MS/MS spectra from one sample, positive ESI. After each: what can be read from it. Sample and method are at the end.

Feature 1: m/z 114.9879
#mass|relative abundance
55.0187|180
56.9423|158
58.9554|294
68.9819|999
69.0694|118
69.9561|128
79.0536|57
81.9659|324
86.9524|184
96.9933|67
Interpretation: Reads as inorganic or metal-containing ion. Retention time: 6.4 min.

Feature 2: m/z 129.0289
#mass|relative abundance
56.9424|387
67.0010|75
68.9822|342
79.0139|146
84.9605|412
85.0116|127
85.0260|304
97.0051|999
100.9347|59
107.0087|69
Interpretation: Reads as inorganic or metal-containing ion. This scan alone may not settle the call. Retention time: 6.4 min.

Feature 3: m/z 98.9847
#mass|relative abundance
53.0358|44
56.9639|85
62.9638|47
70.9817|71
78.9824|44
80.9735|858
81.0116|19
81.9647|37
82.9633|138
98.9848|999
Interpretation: Reads as inorganic or metal-containing ion. Retention time: 6.4 min.

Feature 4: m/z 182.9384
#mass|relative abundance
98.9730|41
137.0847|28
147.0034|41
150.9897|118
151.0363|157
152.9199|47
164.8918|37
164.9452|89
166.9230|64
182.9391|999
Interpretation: Ion formula probably C5H2ClNaO2P+. This scan alone may not settle the call. Retention time: 6.5 min.

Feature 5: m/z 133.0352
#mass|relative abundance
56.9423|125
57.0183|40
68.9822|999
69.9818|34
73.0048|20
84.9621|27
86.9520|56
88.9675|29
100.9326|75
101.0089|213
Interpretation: Reads as magnesium adduct ion (MgC3H9O4+). Retention time: 6.5 min.

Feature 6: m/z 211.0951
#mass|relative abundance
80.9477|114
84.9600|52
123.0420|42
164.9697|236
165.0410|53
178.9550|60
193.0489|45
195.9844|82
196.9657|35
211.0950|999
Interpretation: Ion formula probably C9H16NaO4+. Another ion of the same compound would help confirm this. Retention time: 6.5 min.

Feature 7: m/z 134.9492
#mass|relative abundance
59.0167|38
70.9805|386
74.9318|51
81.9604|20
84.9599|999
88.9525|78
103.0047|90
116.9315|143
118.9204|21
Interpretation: Reads as inorganic or metal-containing ion. Retention time: 6.5 min.

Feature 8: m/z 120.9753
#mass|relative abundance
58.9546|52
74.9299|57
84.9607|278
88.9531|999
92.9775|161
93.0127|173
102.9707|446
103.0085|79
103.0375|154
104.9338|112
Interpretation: Reads as inorganic or metal-containing ion. Retention time: 6.5 min.

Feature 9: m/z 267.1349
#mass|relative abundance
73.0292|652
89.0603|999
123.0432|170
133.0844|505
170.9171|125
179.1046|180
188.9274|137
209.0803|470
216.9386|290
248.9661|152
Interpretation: Not annotated. Retention time: 6.6 min.

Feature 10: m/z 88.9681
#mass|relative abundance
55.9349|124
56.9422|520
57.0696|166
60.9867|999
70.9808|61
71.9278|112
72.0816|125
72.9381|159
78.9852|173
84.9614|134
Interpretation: Reads as inorganic or metal-containing ion. Retention time: 6.6 min.

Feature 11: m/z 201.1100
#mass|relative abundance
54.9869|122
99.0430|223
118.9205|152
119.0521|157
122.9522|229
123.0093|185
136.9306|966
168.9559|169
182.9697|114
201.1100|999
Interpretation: Reads as inorganic or metal-containing ion. This scan alone may not settle the call. Retention time: 6.6 min.

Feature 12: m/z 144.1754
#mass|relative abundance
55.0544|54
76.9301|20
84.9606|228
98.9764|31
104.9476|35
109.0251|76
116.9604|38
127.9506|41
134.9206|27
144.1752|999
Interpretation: Ion formula probably C9H22N+. Retention time: 6.6 min.

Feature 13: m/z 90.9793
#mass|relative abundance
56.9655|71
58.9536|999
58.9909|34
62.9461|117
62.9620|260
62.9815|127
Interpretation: Reads as inorganic or metal-containing ion. Retention time: 6.6 min.

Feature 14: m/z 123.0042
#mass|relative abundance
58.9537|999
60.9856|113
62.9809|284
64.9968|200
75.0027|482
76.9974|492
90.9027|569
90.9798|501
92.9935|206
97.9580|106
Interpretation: Losses from the precursor: CH2O to 92.9935, CH2O2 to 76.9974. Retention time: 6.7 min.

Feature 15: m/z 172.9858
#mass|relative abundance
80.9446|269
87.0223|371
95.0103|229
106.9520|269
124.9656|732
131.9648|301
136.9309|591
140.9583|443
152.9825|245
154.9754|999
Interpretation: Reads as inorganic or metal-containing ion. Retention time: 6.7 min.

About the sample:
Sample origin: Mus musculus
Mass spectrometer: 6545 Q-TOF LC/MS
Sample: latitude and longitude as deposited: 40.00 N, 83.02 W; health: healthy; treatment: untreated control; material: bronchoalveolar lavage fluid; extract: chloroform-methanol-water (1:3:1)
Dataset: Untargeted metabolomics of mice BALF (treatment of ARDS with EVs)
